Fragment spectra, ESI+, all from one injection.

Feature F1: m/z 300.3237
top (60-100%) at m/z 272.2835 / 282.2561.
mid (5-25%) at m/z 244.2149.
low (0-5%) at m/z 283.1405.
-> Ion formula probably C19H42NO+. This scan alone may not settle the call. Some main peaks are unassigned, so the spectrum may be mixed. Elutes at 20.4 min.

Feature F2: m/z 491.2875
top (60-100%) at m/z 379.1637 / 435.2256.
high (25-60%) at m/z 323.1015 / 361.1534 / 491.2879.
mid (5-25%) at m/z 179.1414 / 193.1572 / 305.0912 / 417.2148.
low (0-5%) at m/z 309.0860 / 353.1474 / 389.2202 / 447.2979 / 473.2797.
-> C28H44O5P+; most likely C28H43O5P as [M+H]+. No structure assigned. (p = 0.85). Elutes at 20.4 min.

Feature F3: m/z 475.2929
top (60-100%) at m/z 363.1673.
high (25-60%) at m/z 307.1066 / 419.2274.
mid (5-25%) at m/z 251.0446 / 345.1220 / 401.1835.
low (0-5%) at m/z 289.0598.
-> C28H44O4P+; most likely C28H43O4P as [M+H]+. No structure assigned. Some main peaks are unassigned, so the spectrum may be mixed. Elutes at 20.5 min.

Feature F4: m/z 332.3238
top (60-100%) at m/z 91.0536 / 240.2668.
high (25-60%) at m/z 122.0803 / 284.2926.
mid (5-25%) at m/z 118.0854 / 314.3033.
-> Formula candidates: C18H42N3O2+ (77% of fragment height). Fragments with one fitting formula: 122.0803 C4H12NO3+, 118.0854 C5H12NO2+, 91.0536 C7H7+. Often a marker: 91.0536 (benzyl or tropylium); isomers are possible. Elutes at 20.5 min.

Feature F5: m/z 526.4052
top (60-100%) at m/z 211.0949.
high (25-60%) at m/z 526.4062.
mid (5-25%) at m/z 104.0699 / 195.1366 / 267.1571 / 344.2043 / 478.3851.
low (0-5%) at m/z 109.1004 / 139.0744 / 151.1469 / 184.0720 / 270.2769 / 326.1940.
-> Ion formula probably C30H56NO6+. This scan alone may not settle the call. (p = 0.73). Elutes at 20.6 min.

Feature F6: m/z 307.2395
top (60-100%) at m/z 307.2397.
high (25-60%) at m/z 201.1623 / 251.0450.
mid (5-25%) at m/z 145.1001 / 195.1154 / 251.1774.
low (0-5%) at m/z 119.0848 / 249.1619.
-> Mass differences fit C4H8 to 251.1774. Fragments with one fitting formula: 145.1001 C11H13+. Elutes at 20.6 min.

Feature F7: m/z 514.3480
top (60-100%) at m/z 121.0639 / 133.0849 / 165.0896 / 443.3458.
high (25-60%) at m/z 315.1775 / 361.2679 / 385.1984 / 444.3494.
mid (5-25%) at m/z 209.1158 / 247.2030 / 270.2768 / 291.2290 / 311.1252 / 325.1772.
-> C31H48NO5+; most likely C31H44O5 as [M+NH4]+. No structure assigned. (p = 0.77). Elutes at 20.7 min.

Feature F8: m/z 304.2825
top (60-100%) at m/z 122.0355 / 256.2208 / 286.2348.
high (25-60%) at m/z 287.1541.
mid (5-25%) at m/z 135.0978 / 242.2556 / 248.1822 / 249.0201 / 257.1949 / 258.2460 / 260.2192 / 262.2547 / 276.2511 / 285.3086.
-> Ion formula C17H38NO3+; adduct and structure open. This scan alone may not settle the call. Elutes at 20.7 min.

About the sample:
Organism: Homo sapiens
Acquired on: LTQ Orbitrap Velos
Preparation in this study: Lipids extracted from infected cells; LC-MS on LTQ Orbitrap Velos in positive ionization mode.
This injection: treatment: icSARS-CoV infection; strain: 2B4; method: lipidomics, positive ionization, LTQ Orbitrap Velos; dose: MOI 5; time: 24 h post-infection; material: cells
Title: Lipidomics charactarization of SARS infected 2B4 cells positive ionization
Keywords: proteomics
Accession: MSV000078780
